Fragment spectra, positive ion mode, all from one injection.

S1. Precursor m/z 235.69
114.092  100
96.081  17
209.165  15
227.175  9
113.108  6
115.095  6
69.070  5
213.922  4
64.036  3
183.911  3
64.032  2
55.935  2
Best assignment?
No confident formula. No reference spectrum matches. Observed at 85 s.

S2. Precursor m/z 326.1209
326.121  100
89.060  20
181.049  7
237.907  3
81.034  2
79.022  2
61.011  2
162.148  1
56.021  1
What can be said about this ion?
Low-mass fragments fit 89.060 C4H9O2+, 81.034 C5H5O+. No confident formula. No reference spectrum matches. Observed at 81 s.

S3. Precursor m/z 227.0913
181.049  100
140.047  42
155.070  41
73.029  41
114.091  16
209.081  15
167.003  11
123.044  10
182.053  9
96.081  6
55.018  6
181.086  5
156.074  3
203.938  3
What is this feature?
Low-mass fragments fit 155.070 C8H11O3+, 123.044 C7H7O2+, 96.081 C6H10N+. No confident formula. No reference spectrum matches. Observed at 85 s.

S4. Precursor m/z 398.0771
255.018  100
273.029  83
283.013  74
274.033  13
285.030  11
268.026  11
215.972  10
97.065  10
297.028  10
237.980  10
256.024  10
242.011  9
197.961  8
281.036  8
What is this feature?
Reads as iron adduct ion (FeC15H22N2O7+). Observed at 82 s.

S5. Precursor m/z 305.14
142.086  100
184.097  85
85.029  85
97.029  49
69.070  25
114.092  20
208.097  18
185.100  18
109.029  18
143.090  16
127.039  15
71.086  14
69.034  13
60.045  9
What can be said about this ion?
Low-mass fragments fit 127.039 C6H7O3+, 114.092 C6H12NO+, 109.029 C6H5O2+, 97.029 C5H5O2+, 85.029 C4H5O2+, 69.070 C5H9+, 69.034 C4H5O+. No confident formula. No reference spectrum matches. Observed at 82 s.

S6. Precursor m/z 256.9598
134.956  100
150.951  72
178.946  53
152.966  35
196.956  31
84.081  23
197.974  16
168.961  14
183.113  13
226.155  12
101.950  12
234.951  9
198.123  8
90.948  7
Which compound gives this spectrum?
Likely inorganic or metal-containing ion. Observed at 86 s.

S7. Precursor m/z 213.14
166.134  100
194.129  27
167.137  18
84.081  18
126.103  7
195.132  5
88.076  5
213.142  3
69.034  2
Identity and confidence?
No confident formula. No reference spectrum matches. Observed at 85 s.

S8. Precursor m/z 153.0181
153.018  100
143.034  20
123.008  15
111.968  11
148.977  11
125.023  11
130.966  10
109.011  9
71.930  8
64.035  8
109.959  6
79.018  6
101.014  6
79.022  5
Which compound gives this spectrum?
Low-mass fragments fit 125.023 C6H5O3+, 79.018 C5H3O+. No confident formula. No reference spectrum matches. Observed at 84 s.

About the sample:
Organism or sample type: Euphorbiaceae
Acquired on: Q-Exactive Plus
Preparation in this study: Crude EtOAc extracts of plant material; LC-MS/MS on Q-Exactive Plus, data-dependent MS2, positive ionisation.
Run details: material: plant crude extract; extract: ethyl acetate; method: Q-Exactive Plus, ddMS2, positive mode; setting: New Caledonia
Data set: New Caledonian Euphorbiaceae part2
